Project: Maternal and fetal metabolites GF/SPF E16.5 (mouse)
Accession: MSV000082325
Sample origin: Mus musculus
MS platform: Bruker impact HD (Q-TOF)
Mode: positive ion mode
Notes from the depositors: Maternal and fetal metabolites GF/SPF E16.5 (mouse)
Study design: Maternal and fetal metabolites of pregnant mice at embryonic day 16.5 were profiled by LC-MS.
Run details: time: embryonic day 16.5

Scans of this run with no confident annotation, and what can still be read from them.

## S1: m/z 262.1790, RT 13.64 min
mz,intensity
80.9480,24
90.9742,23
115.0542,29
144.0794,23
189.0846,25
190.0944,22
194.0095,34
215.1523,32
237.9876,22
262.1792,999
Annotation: Best ion formula, uncertain: C16H24NO2+. This scan alone may not settle the call.

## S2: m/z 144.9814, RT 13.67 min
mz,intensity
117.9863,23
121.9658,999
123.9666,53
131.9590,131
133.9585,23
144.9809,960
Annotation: Reads as inorganic or metal-containing ion.

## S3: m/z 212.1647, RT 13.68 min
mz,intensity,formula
111.1198,60,
130.0863,999,C6H12NO2+ (C6H10 lost)
152.1095,60,
153.0627,64,
153.1520,39,
156.1026,68,
170.1814,76,
195.1385,66,
198.1214,51,
212.1648,581,C12H22NO2+ (precursor)
Annotation: C12H22NO2+; most likely C12H21NO2 as [M+H]+. No structure assigned. This scan alone may not settle the call.
Possible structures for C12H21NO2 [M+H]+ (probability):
  1-(cyclohexylamino)cyclopentane-1-carboxylic acid, O=C(O)C1(NC2CCCCC2)CCCC1 (0.13)
  cyclohexyl piperidine-2-carboxylate, O=C(OC1CCCCC1)C1CCCCN1 (0.04)
  cyclohexyl piperidine-1-carboxylate, O=C(OC1CCCCC1)N1CCCCC1 (0.03)
  none of these (0.80)

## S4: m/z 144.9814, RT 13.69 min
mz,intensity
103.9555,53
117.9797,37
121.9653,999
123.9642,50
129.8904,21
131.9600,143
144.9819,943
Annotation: Reads as inorganic or metal-containing ion.

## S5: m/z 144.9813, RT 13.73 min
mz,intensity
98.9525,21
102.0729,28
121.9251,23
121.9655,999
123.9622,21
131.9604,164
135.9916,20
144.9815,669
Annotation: Reads as inorganic or metal-containing ion.

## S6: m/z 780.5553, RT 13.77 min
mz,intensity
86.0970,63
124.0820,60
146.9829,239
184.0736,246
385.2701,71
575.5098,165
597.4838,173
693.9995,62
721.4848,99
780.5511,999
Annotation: Best ion formula, uncertain: C44H79NO8P+.

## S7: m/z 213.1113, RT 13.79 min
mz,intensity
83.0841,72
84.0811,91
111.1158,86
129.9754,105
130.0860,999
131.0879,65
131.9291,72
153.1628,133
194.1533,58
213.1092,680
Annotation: Unassigned.

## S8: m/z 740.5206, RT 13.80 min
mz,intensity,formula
164.0072,332,C2H8NNaO4P+
577.5141,103,C35H70NaO4+
578.5325,96,
599.5029,145,
600.5030,72,
603.5342,59,
697.4730,122,C37H71NaO8P+ (C2H5N lost)
698.4842,92,
737.4755,86,
740.5208,999,C39H76NNaO8P+ (precursor)
Annotation: C39H76NNaO8P+; most likely C39H76NO8P as [M+Na]+. No structure assigned. Likely class: Glycerophospholipids.

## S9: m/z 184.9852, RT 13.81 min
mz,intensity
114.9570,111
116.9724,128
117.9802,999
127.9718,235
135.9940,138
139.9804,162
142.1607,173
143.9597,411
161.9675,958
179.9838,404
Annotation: Reads as inorganic or metal-containing ion.

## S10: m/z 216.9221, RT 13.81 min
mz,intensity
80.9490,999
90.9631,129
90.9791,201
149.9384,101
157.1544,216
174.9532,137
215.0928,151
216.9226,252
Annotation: Reads as inorganic or metal-containing ion.

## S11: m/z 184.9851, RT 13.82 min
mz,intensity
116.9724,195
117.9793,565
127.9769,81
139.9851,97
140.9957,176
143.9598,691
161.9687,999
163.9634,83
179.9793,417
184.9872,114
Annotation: Reads as inorganic or metal-containing ion.

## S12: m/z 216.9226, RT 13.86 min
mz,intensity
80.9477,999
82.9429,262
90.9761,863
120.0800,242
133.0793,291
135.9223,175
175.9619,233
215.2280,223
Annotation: Probably not a sample metabolite as such: salt cluster ion, C2O2ClF3Na3+.

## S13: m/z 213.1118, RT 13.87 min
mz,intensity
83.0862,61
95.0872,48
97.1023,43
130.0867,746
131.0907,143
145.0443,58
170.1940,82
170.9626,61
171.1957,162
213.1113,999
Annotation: Best ion formula, uncertain: C11H17O4+. This spectrum alone may not be enough to confirm it.

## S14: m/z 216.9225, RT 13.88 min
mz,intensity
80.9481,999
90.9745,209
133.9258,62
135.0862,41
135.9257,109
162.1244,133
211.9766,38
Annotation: Reads as inorganic or metal-containing ion.

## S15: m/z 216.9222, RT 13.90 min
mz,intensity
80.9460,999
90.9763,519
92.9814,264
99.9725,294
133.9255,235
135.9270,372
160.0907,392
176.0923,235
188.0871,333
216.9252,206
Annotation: Reads as inorganic or metal-containing ion.
